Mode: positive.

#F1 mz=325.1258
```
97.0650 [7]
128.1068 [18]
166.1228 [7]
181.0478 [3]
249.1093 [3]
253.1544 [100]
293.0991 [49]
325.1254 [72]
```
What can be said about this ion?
Losses from the precursor: CH4O to 293.0991. Ion formula probably C14H22NaO7+. A better scan would help confirm this. Observed at 9.3 min.

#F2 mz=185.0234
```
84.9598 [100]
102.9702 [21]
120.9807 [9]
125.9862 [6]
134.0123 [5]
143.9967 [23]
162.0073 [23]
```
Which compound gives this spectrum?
Probably not a sample metabolite as such: calcium adduct ion, CaC5H9N2O3+. Estimated probability 0.93. Observed at 9.3 min.

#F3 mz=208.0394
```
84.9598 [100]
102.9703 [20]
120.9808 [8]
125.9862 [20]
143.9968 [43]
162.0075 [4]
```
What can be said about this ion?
Probably not a sample metabolite as such: calcium adduct ion, CaC7H10N3O2+. Estimated probability 0.80. Observed at 9.4 min.

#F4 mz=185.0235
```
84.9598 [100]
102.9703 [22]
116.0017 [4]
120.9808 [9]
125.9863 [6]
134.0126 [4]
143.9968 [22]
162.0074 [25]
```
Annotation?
Probably not a sample metabolite as such: calcium adduct ion, CaC5H9N2O3+. Estimated probability 0.93. Observed at 9.4 min.

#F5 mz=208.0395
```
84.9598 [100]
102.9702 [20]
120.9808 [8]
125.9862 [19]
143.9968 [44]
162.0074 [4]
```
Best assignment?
Probably not a sample metabolite as such: calcium adduct ion, CaC7H10N3O2+. Estimated probability 0.80. Observed at 9.4 min.

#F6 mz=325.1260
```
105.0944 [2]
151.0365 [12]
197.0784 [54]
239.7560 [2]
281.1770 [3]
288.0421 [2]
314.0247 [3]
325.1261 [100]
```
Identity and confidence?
Peaks explained: 197.0784 C8H14NaO4+, 151.0365 C6H8NaO3+. Ion formula probably C14H22NaO7+. Estimated probability 0.80. Observed at 9.5 min.
Structure candidates for C14H22O7 [M+Na]+, most likely first: 11% Hydrolyzed cordybislactone, CC(CCC(O)C=CC(=O)O)OC(=O)C=CC(O)C(C)O; 89% none of these

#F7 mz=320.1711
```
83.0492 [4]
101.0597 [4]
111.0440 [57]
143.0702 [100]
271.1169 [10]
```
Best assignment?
Fragments: 271.1169 C13H19O6+, 143.0702 C7H11O3+, 111.0440 C6H7O2+, 101.0597 C5H9O2+, 83.0492 C5H7O+. Tentatively 6-O-(6-methoxy-6-oxohexanoyl) 1-O-methyl hexanedioate, COC(=O)CCCCC(=O)OC(=O)CCCCC(=O)OC (C14H22O7, [M+NH4]+). Estimated probability 0.62. Observed at 9.5 min.
Structure candidates for C14H22O7 [M+NH4]+, most likely first: 62% 6-O-(6-methoxy-6-oxohexanoyl) 1-O-methyl hexanedioate, COC(=O)CCCCC(=O)OC(=O)CCCCC(=O)OC; 4% 7-(6-carboxyhexanoyloxy)-7-oxoheptanoic acid, O=C(O)CCCCCC(=O)OC(=O)CCCCCC(=O)O; 34% none of these

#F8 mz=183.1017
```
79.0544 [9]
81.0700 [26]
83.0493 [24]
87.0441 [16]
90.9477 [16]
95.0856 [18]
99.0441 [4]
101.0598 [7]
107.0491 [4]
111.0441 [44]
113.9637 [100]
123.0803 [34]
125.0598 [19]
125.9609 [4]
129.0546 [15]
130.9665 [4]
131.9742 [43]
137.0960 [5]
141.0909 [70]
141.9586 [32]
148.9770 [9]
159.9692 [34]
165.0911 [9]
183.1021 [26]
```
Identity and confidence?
Losses from the precursor: C2H2O to 141.0909, C2H4O2 to 123.0803. Peaks explained: 141.0909 C8H13O2+, 123.0803 C8H11O+, 111.0441 C6H7O2+. Composition C10H15O3+; not identified further. Estimated probability 0.98. Observed at 9.5 min.

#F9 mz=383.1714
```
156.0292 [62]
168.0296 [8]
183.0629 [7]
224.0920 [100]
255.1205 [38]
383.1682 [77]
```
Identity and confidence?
Candidate ion formulas, none certain: C20H23N4O4+ 0.77. The first would be C20H22N4O4 as [M+H]+. Assuming C20H23N4O4+: fragment formulas: 224.0920 C11H14NO4+, 168.0296 C7H6NO4+, 156.0292 C6H6NO4+. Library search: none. Observed at 9.6 min.

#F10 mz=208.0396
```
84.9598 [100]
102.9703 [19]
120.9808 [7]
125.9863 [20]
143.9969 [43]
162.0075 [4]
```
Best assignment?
Probably not a sample metabolite as such: calcium adduct ion, CaC7H10N3O2+. Estimated probability 0.80. Observed at 9.6 min.

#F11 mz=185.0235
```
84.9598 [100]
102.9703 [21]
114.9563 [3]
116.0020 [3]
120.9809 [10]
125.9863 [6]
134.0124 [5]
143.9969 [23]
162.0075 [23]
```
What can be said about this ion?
Probably not a sample metabolite as such: calcium adduct ion, CaC5H9N2O3+. Estimated probability 0.93. Observed at 9.7 min.

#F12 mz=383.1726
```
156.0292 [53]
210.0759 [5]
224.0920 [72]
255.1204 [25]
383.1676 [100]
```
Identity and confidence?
Candidate ion formulas, none certain: C20H23N4O4+ 0.12. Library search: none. Observed at 9.7 min.

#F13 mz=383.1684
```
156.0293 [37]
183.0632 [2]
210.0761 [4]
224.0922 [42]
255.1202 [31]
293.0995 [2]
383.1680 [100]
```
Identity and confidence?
Ion formula probably C17H28NaO8+. Another ion of the same compound would help confirm this. Observed at 9.7 min.

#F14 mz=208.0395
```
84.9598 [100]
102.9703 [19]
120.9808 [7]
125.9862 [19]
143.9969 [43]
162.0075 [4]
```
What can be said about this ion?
Probably not a sample metabolite as such: calcium adduct ion, CaC7H10N3O2+. Estimated probability 0.80. Observed at 9.7 min.

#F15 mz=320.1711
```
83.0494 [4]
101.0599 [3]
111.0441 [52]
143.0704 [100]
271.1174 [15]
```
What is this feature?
Fragment formulas: 271.1174 C13H19O6+, 143.0704 C7H11O3+, 111.0441 C6H7O2+. Tentatively 6-O-(6-methoxy-6-oxohexanoyl) 1-O-methyl hexanedioate, COC(=O)CCCCC(=O)OC(=O)CCCCC(=O)OC (C14H22O7, [M+NH4]+). Estimated probability 0.62. Observed at 9.7 min.
Structure candidates for C14H22O7 [M+NH4]+, most likely first: 62% 6-O-(6-methoxy-6-oxohexanoyl) 1-O-methyl hexanedioate, COC(=O)CCCCC(=O)OC(=O)CCCCC(=O)OC; 4% 7-(6-carboxyhexanoyloxy)-7-oxoheptanoic acid, O=C(O)CCCCCC(=O)OC(=O)CCCCCC(=O)O; 34% none of these

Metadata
Sample origin: Serratia plymuthica
Instrument: Q-Exactive
Preparation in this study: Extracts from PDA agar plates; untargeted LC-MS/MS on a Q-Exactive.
Medium: PDA agar
Treatment: monoculture
Data set: Fusarium - Serratia Interaction
Tags: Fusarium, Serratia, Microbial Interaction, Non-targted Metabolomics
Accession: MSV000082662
